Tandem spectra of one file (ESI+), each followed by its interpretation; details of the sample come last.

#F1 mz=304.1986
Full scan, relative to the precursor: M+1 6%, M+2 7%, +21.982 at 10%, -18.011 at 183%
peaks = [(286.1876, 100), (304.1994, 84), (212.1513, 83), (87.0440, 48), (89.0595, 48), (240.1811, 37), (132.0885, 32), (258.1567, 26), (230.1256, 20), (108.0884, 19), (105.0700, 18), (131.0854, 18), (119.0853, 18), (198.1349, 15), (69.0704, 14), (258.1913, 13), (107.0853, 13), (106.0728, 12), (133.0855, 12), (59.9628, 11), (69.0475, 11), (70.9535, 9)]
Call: Neutral losses: H2O to 286.1876, C2H6O to 258.1567. Low-mass fragments fit 119.0853 C9H11+, 107.0853 C8H11+, 105.0700 C8H9+, 89.0595 C4H9O2+, 87.0440 C4H7O2+, 69.0704 C5H9+. Formula: undetermined. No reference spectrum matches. RT 7.0 min. Energy setting: 30.

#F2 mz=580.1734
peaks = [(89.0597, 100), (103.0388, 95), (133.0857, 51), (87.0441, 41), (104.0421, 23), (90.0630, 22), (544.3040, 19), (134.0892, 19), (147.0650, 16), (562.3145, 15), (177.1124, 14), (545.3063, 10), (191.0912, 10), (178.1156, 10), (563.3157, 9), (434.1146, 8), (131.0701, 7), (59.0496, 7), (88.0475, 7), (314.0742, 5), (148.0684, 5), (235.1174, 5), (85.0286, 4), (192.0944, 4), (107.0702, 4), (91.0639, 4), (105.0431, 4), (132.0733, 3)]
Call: Low-mass fragments fit 131.0701 C6H11O3+, 103.0388 C4H7O3+, 89.0597 C4H9O2+, 87.0441 C4H7O2+, 59.0496 C3H7O+. Formula: undetermined. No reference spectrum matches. The spectrum may be mixed. RT 7.0 min. Energy setting: 30.

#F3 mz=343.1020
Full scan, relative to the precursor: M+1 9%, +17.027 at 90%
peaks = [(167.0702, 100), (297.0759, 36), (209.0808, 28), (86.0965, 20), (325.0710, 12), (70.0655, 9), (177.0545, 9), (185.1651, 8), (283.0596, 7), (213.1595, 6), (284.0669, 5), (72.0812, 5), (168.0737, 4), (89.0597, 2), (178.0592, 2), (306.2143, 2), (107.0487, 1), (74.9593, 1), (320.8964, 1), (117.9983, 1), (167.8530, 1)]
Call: Neutral losses: C6H8O6 to 167.0702. Low-mass fragments fit 86.0965 C5H12N+, 72.0812 C4H10N+, 70.0655 C4H8N+. Formula: undetermined. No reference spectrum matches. RT 7.0 min. Energy setting: 30.

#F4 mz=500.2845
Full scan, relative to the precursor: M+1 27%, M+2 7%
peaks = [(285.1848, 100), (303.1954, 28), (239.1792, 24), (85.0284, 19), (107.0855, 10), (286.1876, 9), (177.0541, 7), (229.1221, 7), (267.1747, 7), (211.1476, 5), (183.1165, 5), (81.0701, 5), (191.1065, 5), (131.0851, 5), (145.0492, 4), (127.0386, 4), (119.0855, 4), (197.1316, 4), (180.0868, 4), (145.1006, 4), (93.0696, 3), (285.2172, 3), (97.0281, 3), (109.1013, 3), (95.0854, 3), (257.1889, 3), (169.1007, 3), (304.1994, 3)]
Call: Likely formula C25H38O9 ([M+NH4]+, ion C25H42NO9+). Much of the strong signal is not assigned to this ion. RT 7.0 min. Energy setting: 30.

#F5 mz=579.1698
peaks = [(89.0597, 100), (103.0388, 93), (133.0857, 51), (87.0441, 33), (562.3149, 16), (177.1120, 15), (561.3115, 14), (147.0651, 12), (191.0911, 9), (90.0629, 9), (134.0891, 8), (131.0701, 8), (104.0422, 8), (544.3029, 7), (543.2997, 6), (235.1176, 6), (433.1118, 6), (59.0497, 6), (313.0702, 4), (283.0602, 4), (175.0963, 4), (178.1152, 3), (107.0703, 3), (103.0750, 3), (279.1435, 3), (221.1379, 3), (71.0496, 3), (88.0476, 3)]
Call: Tentative composition C27H31O14+. The spectrum may be mixed. RT 7.0 min. Energy setting: 30.
Structure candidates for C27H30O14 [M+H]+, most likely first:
Vitexin-2''-O-rhamnoside, CC1OC(OC2C(c3c(O)cc(O)c4c(=O)cc(-c5ccc(O)cc5)oc34)OC(CO)C(O)C2O)C(O)C(O)C1O, p=0.15
Vitexin rhamnoside, CC1OC(Oc2ccc(-c3cc(=O)c4c(O)cc(O)c(C5OC(CO)C(O)C(O)C5O)c4o3)cc2)C(O)C(O)C1O, p=0.03
none of these, p=0.82
Assigned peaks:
433.1118 C21H21O10+ (C6H10O4 lost)
313.0702 C17H13O6+
235.1176 C10H19O6+
191.0911 C8H15O5+
177.1120 C8H17O4+
147.0651 C6H11O4+
131.0701 C6H11O3+
103.0388 C4H7O3+
89.0597 C4H9O2+
87.0441 C4H7O2+
59.0497 C3H7O+

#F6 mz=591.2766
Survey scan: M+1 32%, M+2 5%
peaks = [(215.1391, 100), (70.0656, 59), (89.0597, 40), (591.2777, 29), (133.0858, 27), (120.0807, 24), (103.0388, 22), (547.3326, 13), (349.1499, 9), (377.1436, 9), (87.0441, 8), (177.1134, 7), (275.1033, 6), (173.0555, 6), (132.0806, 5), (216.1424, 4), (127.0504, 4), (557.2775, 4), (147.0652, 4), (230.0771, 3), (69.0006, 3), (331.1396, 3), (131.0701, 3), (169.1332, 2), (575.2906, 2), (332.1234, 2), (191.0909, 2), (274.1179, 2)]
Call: Low-mass fragments fit 173.0555 C6H9N2O4+, 132.0806 C9H10N+, 120.0807 C8H10N+, 103.0388 C4H7O3+, 89.0597 C4H9O2+, 87.0441 C4H7O2+, 70.0656 C4H8N+. Formula candidates: C27H39N6O9+ 0.14. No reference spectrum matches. RT 7.0 min. Energy setting: 30.

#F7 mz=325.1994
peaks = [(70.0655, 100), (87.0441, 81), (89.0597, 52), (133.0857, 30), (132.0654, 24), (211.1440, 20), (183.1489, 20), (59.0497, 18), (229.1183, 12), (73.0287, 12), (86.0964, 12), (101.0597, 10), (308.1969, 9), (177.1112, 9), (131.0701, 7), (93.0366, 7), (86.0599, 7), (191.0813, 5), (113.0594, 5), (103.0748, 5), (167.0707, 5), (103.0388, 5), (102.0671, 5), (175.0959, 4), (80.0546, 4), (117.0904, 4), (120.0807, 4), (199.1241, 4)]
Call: Low-mass fragments fit 132.0654 C5H10NO3+, 131.0701 C6H11O3+, 113.0594 C6H9O2+, 101.0597 C5H9O2+, 89.0597 C4H9O2+, 87.0441 C4H7O2+, 86.0964 C5H12N+, 86.0599 C4H8NO+, 73.0287 C3H5O2+, 70.0655 C4H8N+, 59.0497 C3H7O+. Formula: undetermined. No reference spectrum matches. The spectrum may be mixed. RT 7.1 min. Energy setting: 30.

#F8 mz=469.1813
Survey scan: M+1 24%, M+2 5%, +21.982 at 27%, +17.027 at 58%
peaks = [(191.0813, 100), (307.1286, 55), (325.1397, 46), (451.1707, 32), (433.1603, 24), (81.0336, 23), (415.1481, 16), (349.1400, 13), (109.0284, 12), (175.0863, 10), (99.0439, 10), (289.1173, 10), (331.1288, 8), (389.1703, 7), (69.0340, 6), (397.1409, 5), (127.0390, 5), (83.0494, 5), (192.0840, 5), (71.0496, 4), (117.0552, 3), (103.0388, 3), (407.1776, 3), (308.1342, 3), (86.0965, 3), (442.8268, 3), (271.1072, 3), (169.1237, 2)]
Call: Neutral losses: H2O to 451.1707, 2 H2O to 433.1603, C6H10O5 to 307.1286. Formula candidates: C21H29N2O10+ 0.88. If right, neutral C21H28N2O10, [M+H]+. Under C21H29N2O10+: peaks explained: 451.1707 C21H27N2O9+, 433.1603 C21H25N2O8+, 415.1481 C21H23N2O7+, 389.1703 C20H25N2O6+, 349.1400 C17H21N2O6+, 331.1288 C17H19N2O5+, 325.1397 C15H21N2O6+, 307.1286 C15H19N2O5+, 289.1173 C15H17N2O4+, 191.0813 C10H11N2O2+, 175.0863 C10H11N2O+, 127.0390 C6H7O3+, 109.0284 C6H5O2+, 99.0439 C5H7O2+, 83.0494 C5H7O+, 81.0336 C5H5O+, 71.0496 C4H7O+, 69.0340 C4H5O+. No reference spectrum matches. RT 7.1 min. Energy setting: 30.

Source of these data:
MS platform: Thermo Scientific Q Exactive Plus
